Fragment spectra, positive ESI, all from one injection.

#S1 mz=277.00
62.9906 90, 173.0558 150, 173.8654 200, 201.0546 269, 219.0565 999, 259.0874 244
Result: Reads as inorganic or metal-containing ion. A better scan would help confirm this. (p = 0.78). Retention 7.4 min.

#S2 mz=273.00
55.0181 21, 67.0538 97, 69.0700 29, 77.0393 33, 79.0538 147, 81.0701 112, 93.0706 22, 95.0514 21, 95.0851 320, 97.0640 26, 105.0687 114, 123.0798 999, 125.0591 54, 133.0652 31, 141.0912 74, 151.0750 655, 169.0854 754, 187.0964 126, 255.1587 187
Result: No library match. Formula: undetermined. By mass alone: 67.0538 C5H7+. Retention 7.4 min.

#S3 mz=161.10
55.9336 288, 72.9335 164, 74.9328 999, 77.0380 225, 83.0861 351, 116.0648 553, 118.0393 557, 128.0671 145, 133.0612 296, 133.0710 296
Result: Reads as inorganic or metal-containing ion. A better scan would help confirm this. (p = 0.78). Retention 7.4 min.

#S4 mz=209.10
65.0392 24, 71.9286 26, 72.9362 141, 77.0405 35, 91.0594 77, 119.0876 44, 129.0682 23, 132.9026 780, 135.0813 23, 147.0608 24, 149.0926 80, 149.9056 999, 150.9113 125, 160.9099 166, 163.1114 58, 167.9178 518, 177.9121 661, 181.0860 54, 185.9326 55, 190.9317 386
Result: Reads as inorganic or metal-containing ion. (p = 0.80). Retention 7.4 min.

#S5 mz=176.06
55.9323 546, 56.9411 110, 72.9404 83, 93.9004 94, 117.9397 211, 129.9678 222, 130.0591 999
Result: Reads as inorganic or metal-containing ion. A better scan would help confirm this. (p = 0.78). Retention 7.4 min.

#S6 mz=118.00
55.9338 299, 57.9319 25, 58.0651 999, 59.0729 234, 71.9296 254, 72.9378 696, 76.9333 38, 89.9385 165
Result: Reads as inorganic or metal-containing ion. (p = 0.80). Retention 7.4 min.

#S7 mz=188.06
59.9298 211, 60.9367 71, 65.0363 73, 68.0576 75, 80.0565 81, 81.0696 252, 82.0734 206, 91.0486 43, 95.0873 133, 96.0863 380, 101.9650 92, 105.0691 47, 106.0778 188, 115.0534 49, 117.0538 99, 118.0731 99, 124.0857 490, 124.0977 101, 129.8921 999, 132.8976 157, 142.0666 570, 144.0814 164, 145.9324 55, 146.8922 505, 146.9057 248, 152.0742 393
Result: Reads as inorganic or metal-containing ion. A better scan would help confirm this. (p = 0.78). Retention 7.4 min.

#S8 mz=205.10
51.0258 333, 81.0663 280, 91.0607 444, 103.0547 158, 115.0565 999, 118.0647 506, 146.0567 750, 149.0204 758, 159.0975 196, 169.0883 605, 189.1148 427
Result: Reads as inorganic or metal-containing ion. A better scan would help confirm this. (p = 0.78). Retention 7.4 min.

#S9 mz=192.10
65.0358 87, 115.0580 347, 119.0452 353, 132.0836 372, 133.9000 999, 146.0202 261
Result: Reads as inorganic or metal-containing ion. A better scan would help confirm this. (p = 0.78). Retention 7.4 min.

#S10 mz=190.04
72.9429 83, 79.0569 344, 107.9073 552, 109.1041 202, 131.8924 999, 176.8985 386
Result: Reads as inorganic or metal-containing ion. A better scan would help confirm this. (p = 0.78). Retention 7.4 min.

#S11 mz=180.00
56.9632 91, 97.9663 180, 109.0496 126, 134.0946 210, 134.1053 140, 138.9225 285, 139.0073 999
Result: Reads as inorganic or metal-containing ion. A better scan would help confirm this. (p = 0.78). Retention 7.4 min.

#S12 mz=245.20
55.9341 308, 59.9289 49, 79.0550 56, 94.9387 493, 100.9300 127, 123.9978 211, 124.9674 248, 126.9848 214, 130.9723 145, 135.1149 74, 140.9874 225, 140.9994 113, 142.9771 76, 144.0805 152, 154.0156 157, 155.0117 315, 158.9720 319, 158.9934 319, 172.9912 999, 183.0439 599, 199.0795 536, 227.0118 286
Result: Reads as inorganic or metal-containing ion. A better scan would help confirm this. (p = 0.78). Retention 7.4 min.

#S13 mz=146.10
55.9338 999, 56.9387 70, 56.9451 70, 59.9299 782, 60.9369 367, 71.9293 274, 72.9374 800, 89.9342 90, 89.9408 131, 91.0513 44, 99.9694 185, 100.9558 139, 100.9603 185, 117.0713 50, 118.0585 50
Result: Reads as inorganic or metal-containing ion. (p = 0.80). Retention 7.4 min.

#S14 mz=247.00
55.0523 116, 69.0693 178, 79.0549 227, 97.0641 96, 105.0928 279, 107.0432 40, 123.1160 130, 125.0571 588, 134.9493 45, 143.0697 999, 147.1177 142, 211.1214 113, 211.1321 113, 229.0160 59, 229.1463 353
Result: Reads as inorganic or metal-containing ion. A better scan would help confirm this. (p = 0.78). Retention 7.4 min.

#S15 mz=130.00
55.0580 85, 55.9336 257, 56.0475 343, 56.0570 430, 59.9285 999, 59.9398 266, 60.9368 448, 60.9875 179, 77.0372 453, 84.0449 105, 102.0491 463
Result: Reads as inorganic or metal-containing ion. A better scan would help confirm this. (p = 0.78). Retention 7.4 min.

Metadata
Organism: Mus musculus
Mass spectrometer: ABI Sciex 5600 TripleTOF
Preparation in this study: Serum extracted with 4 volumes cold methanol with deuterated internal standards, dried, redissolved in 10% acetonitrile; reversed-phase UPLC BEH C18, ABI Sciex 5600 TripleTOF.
Run details: genotype: wild type; treatment: none (chow diet); material: serum; chromatography: Reversed phase; ACQUITY UPLC BEH C18 (100 x 2.1mm,1.7um)
Dataset: Six tryptophan metabolites in mouse serum
Accession: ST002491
